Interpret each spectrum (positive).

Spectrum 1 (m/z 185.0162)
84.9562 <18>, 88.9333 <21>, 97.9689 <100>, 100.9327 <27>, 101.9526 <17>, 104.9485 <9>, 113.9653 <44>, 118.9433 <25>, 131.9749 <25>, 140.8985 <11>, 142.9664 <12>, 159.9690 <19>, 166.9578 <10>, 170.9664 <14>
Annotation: Likely inorganic or metal-containing ion. Confidence 0.65. Observed at 1.2 min.

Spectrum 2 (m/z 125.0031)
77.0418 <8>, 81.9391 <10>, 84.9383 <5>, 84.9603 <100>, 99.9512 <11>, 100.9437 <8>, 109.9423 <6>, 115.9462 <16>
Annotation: Likely inorganic or metal-containing ion. Confidence 0.65. Observed at 1.5 min.

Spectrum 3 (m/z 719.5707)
98.9849 <7> = H4O4P+, 184.0741 <100> = C5H15NO4P+, 185.0823 <11>, 226.9498 <11>, 229.1366 <7>, 231.0666 <7>, 359.9263 <12>, 389.1575 <7>, 401.9204 <11>, 410.7981 <7>, 428.9307 <9>, 453.2173 <7>, 507.5036 <10>, 617.2267 <7>
Annotation: Ion formula probably C39H80N2O7P+. Confidence 0.74. Observed at 5.6 min.

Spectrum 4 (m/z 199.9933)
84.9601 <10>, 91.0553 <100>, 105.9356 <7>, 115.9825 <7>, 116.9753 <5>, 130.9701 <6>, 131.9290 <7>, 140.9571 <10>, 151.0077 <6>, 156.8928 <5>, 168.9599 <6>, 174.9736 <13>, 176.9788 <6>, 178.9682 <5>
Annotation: Likely inorganic or metal-containing ion. Confidence 0.65. Observed at 2.7 min.

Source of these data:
Mass spectrometer: maXis
Run details: method: polar C18 reverse phase, positive ESI, maXis Q-ToF; run type: blank
Title: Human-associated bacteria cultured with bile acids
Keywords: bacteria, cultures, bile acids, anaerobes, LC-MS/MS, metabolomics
